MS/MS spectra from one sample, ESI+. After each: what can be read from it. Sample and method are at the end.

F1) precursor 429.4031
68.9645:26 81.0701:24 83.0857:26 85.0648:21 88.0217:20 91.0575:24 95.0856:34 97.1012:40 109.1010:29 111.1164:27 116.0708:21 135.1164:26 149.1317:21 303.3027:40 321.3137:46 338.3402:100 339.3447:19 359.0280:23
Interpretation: Ion formula probably C25H53N2O3+. This scan alone may not settle the call. Retention 5.2 min.
Peak assignments: 81.0701 = C6H9+ | 83.0857 = C6H11+ | 85.0648 = C5H9O+ | 95.0856 = C7H11+ | 97.1012 = C7H13+ | 109.1010 = C8H13+ | 111.1164 = C8H15+ | 116.0708 = C5H10NO2+ | 135.1164 = C10H15+ | 149.1317 = C11H17+ | 321.3137 = C22H41O+ | 338.3402 = C22H44NO+ loss of C3H9NO2

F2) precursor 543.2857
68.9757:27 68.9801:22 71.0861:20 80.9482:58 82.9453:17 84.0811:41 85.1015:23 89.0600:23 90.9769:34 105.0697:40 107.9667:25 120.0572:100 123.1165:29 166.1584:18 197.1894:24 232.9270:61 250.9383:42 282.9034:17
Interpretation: Low-mass fragments fit 166.1584 C11H20N+, 105.0697 C8H9+, 89.0600 C4H9O2+, 85.1015 C6H13+, 84.0811 C5H10N+, 71.0861 C5H11+. Retention 4.9 min.

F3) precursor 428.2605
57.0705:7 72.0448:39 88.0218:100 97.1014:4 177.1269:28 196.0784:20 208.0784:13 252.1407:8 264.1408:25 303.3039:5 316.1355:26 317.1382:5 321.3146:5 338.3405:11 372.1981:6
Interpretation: Likely formula C26H37NO2S ([M+H]+, ion C26H38NO2S+). Class: Benzene and substituted derivatives. Retention 5.1 min.
Peak assignments: 57.0705 = C4H9+ | 72.0448 = C3H6NO+ | 88.0218 = C3H6NS+ | 97.1014 = C7H13+ | 177.1269 = C12H17O+ | 196.0784 = C10H14NOS+ | 208.0784 = C11H14NOS+ | 252.1407 = C14H22NOS+ | 264.1408 = C15H22NOS+ | 316.1355 = C18H22NO2S+ | 372.1981 = C22H30NO2S+ loss of C4H8
Ranked candidates for C26H37NO2S [M+H]+: Cc1cc(Cc2cc(C)cc(C(C)(C)C)c2OC(=S)N(C)C)c(O)c(C(C)(C)C)c1 (in silico) 19% | other 81%

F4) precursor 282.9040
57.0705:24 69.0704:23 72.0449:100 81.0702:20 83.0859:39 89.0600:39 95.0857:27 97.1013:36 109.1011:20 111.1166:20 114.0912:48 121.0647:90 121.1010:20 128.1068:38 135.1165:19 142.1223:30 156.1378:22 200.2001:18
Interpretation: Low-mass fragments fit 81.0702 C6H9+, 72.0449 C3H6NO+, 69.0704 C5H9+, 57.0705 C4H9+. Retention 5.1 min.

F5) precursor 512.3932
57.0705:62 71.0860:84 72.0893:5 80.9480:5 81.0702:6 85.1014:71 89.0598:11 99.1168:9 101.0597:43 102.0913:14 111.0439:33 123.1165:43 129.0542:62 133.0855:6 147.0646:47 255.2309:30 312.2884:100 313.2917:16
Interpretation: Likely formula C29H53NO6 ([M+H]+, ion C29H54NO6+). This scan alone may not settle the call. Retention 5.2 min.
Peak assignments: 57.0705 = C4H9+ | 71.0860 = C5H11+ | 81.0702 = C6H9+ | 85.1014 = C6H13+ | 99.1168 = C7H15+ | 101.0597 = C5H9O2+ | 102.0913 = C5H12NO+ | 111.0439 = C6H7O2+ | 129.0542 = C6H9O3+ | 147.0646 = C6H11O4+ | 255.2309 = C16H31O2+ | 312.2884 = C19H38NO2+
Ranked candidates for C29H53NO6 [M+H]+: CCCCCCCCCCCCCC(=O)OCCN1C(C)(C)CC(OC(=O)CCC(=O)O)CC1(C)C (in silico) 11% | other 89%

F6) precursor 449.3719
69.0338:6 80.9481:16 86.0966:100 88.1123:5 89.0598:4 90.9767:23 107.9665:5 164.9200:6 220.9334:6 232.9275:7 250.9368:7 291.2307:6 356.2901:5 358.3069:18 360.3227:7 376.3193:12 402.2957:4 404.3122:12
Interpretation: Low-mass fragments fit 86.0966 C5H12N+, 69.0338 C4H5O+. Candidate ion formulas, none certain: C27H49N2O3+ (37% of fragment height). Retention 5.2 min.

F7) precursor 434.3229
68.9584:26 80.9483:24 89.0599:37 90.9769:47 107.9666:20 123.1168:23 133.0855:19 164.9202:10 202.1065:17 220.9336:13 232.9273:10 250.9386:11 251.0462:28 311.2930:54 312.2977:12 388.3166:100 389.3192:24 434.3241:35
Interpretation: Low-mass fragments fit 89.0599 C4H9O2+. Retention 4.9 min.

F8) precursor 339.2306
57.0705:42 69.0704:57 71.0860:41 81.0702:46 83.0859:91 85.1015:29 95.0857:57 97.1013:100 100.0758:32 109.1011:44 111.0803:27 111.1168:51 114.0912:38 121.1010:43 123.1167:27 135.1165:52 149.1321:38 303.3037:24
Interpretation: Low-mass fragments fit 149.1321 C11H17+, 135.1165 C10H15+, 114.0912 C6H12NO+, 111.1168 C8H15+, 111.0803 C7H11O+, 109.1011 C8H13+, 100.0758 C5H10NO+, 97.1013 C7H13+, 95.0857 C7H11+, 85.1015 C6H13+, 83.0859 C6H11+, 81.0702 C6H9+, 71.0860 C5H11+, 69.0704 C5H9+, 57.0705 C4H9+. Retention 5.0 min.

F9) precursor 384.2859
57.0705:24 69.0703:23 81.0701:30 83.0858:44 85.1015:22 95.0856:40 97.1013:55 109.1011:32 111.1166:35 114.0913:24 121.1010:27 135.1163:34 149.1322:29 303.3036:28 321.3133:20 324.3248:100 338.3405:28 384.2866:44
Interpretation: Ion formula C23H39NNaO2+; adduct and structure open. Another ion of the same compound would help confirm this. Retention 5.2 min.
Peak assignments: 57.0705 = C4H9+ | 69.0703 = C5H9+ | 81.0701 = C6H9+ | 83.0858 = C6H11+ | 85.1015 = C6H13+ | 95.0856 = C7H11+ | 97.1013 = C7H13+ | 109.1011 = C8H13+ | 111.1166 = C8H15+ | 114.0913 = C6H12NO+ | 135.1163 = C10H15+ | 149.1322 = C11H17+ | 303.3036 = C22H39+ loss of CNNaO2 | 384.2866 = precursor

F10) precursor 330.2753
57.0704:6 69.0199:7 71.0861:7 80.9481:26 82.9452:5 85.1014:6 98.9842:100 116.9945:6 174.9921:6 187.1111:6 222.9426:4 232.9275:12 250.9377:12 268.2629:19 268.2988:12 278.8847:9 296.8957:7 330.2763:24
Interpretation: Ion formula C20H37NNaO+; adduct and structure open. Another ion of the same compound would help confirm this. Retention 5.2 min.

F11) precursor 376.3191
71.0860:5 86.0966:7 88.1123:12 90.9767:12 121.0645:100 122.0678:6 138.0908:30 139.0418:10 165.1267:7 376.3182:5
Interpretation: [M+H]+ of C24H41NO2; probably N-[2-(4-hydroxyphenyl)ethyl]hexadecanamide, CCCCCCCCCCCCCCCC(=O)NCCc1ccc(O)cc1 or a near isomer. Class: Phenols. Retention 5.2 min.
Peak assignments: 71.0860 = C5H11+ | 86.0966 = C5H12N+ | 88.1123 = C5H14N+ | 121.0645 = C8H9O+ | 138.0908 = C8H12NO+ | 165.1267 = C11H17O+ | 376.3182 = precursor
Ranked candidates for C24H41NO2 [M+H]+: N-[2-(4-hydroxyphenyl)ethyl]hexadecanamide, CCCCCCCCCCCCCCCC(=O)NCCc1ccc(O)cc1 46% | other 54%

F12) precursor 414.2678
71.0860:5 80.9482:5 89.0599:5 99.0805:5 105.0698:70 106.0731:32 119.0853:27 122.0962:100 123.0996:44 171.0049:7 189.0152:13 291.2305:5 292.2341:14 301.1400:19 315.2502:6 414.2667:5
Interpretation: Ion formula probably C18H40NO9+. Another ion of the same compound would help confirm this. Retention 5.2 min.
Peak assignments: 71.0860 = C5H11+ | 89.0599 = C4H9O2+ | 99.0805 = C6H11O+ | 105.0698 = C8H9+ | 119.0853 = C9H11+ | 122.0962 = C8H12N+ | 414.2667 = precursor

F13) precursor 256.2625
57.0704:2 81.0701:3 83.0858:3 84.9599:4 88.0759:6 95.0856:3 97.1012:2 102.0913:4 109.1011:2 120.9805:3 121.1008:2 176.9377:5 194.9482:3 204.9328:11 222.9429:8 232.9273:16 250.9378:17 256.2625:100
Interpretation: Low-mass fragments fit 102.0913 C5H12NO+, 97.1012 C7H13+, 88.0759 C4H10NO+, 83.0858 C6H11+, 57.0704 C4H9+. Retention 5.2 min.

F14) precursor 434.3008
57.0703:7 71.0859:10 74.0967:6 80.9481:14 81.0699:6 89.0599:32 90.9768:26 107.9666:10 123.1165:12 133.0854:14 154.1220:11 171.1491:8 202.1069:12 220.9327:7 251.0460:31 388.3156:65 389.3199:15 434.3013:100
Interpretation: Ion formula C27H41NNaO2+; adduct and structure open. Another ion of the same compound would help confirm this. Some main peaks are unassigned, so the spectrum may be mixed. Retention 5.2 min.

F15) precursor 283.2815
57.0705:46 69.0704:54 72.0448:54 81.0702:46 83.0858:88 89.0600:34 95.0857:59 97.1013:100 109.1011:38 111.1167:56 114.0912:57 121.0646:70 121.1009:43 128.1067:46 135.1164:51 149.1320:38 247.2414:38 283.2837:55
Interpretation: Low-mass fragments fit 83.0858 C6H11+, 81.0702 C6H9+, 72.0448 C3H6NO+, 69.0704 C5H9+, 57.0705 C4H9+. Retention 5.1 min.

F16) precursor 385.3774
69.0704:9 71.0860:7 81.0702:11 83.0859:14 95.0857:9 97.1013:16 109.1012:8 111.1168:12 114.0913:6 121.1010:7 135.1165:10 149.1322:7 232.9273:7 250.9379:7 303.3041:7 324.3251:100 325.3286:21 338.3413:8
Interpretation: Candidate ion formulas, none certain: C23H49N2O2+ (85% of fragment height). The first would be C23H48N2O2 as [M+H]+. If C23H49N2O2+: peaks explained: 338.3413 C22H44NO+, 324.3251 C21H42NO+, 303.3041 C22H39+, 149.1322 C11H17+, 135.1165 C10H15+, 114.0913 C6H12NO+, 111.1168 C8H15+, 109.1012 C8H13+, 97.1013 C7H13+, 95.0857 C7H11+, 83.0859 C6H11+, 81.0702 C6H9+, 71.0860 C5H11+, 69.0704 C5H9+. Retention 5.0 min.

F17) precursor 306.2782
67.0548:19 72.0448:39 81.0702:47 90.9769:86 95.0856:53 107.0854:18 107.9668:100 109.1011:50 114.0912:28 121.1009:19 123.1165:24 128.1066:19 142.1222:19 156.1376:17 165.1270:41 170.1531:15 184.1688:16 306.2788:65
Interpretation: Ion formula probably C20H36NO+. Retention 4.9 min.
Peak assignments: 67.0548 = C5H7+ | 72.0448 = C3H6NO+ | 81.0702 = C6H9+ | 95.0856 = C7H11+ | 107.0854 = C8H11+ | 109.1011 = C8H13+ | 114.0912 = C6H12NO+ | 128.1066 = C7H14NO+ | 142.1222 = C8H16NO+ | 156.1376 = C9H18NO+ | 165.1270 = C11H17O+ | 170.1531 = C10H20NO+ | 184.1688 = C11H22NO+ | 306.2788 = precursor

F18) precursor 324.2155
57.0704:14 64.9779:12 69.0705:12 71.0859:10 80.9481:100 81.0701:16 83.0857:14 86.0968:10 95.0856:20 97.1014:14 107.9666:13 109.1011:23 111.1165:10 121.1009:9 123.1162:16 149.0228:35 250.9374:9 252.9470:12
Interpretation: Ion formula probably C18H30NO4+. Retention 5.2 min.
Peak assignments: 57.0704 = C4H9+ | 69.0705 = C5H9+ | 71.0859 = C5H11+ | 81.0701 = C6H9+ | 83.0857 = C6H11+ | 95.0856 = C7H11+ | 97.1014 = C7H13+ | 109.1011 = C8H13+ | 111.1165 = C8H15+ | 149.0228 = C8H5O3+

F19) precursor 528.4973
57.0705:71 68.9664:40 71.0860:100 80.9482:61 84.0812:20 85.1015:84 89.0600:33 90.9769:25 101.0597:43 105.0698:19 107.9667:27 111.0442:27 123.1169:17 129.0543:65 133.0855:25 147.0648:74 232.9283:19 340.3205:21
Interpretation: Ion formula probably C32H66NO4+. Another ion of the same compound would help confirm this. Retention 4.9 min.
Peak assignments: 57.0705 = C4H9+ | 71.0860 = C5H11+ | 85.1015 = C6H13+ | 101.0597 = C5H9O2+ | 105.0698 = C8H9+ | 111.0442 = C6H7O2+ | 129.0543 = C6H9O3+ | 147.0648 = C6H11O4+ | 340.3205 = C21H42NO2+

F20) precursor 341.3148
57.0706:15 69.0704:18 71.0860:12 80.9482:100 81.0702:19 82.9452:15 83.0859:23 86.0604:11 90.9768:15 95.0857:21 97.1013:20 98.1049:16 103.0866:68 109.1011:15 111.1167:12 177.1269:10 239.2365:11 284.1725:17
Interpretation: Ion formula probably C20H41N2O2+. This spectrum alone may not be enough to confirm it. Retention 5.0 min.
Peak assignments: 57.0706 = C4H9+ | 69.0704 = C5H9+ | 71.0860 = C5H11+ | 81.0702 = C6H9+ | 83.0859 = C6H11+ | 86.0604 = C4H8NO+ | 95.0857 = C7H11+ | 97.1013 = C7H13+ | 103.0866 = C4H11N2O+ | 109.1011 = C8H13+ | 111.1167 = C8H15+ | 177.1269 = C12H17O+ | 239.2365 = C16H31O+

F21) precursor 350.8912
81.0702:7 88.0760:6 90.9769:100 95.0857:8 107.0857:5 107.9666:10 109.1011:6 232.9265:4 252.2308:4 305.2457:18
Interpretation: Reads as inorganic or metal-containing ion. This scan alone may not settle the call. Retention 5.0 min.

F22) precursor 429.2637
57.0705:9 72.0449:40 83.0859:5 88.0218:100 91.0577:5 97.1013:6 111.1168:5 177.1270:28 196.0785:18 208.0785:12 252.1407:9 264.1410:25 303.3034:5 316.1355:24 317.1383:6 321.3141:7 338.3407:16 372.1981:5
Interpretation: Likely formula C26H37NO2S ([M+H]+, ion C26H38NO2S+). The selected precursor is its M+1 isotope peak. Retention 5.1 min.

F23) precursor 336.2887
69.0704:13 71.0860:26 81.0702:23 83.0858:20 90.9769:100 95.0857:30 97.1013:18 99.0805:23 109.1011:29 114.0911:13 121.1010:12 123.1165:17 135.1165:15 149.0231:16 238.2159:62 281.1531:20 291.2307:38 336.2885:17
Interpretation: Ion formula probably C21H38NO2+. This scan alone may not settle the call. Retention 5.0 min.
Peak assignments: 69.0704 = C5H9+ | 71.0860 = C5H11+ | 81.0702 = C6H9+ | 83.0858 = C6H11+ | 95.0857 = C7H11+ | 97.1013 = C7H13+ | 99.0805 = C6H11O+ | 109.1011 = C8H13+ | 114.0911 = C6H12NO+ | 135.1165 = C10H15+ | 238.2159 = C15H28NO+ loss of C6H10O | 291.2307 = C19H31O2+ loss of C2H7N | 336.2885 = precursor

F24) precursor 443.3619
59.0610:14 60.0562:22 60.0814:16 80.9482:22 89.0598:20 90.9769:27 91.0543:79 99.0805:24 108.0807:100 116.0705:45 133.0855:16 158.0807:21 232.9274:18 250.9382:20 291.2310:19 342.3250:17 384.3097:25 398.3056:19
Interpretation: Mass differences fit C2H7N to 398.3056. Low-mass fragments fit 133.0855 C6H13O3+, 116.0705 C5H10NO2+, 108.0807 C7H10N+, 99.0805 C6H11O+, 91.0543 C7H7+, 89.0598 C4H9O2+, 60.0814 C3H10N+. Retention 4.9 min.

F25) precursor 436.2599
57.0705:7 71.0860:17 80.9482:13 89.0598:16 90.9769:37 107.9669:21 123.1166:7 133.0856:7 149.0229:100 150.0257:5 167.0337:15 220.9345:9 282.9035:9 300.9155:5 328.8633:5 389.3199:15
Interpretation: Likely formula C26H39NO2 ([M+K]+, ion C26H39KNO2+). Another ion of the same compound would help confirm this. Retention 4.9 min.
Peak assignments: 57.0705 = C4H9+ | 71.0860 = C5H11+

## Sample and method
Organism: Mus musculus
Acquired on: Q Exactive Plus
Strain: Neuro-2a
Material: cells
Treatment: acetamiprid
Data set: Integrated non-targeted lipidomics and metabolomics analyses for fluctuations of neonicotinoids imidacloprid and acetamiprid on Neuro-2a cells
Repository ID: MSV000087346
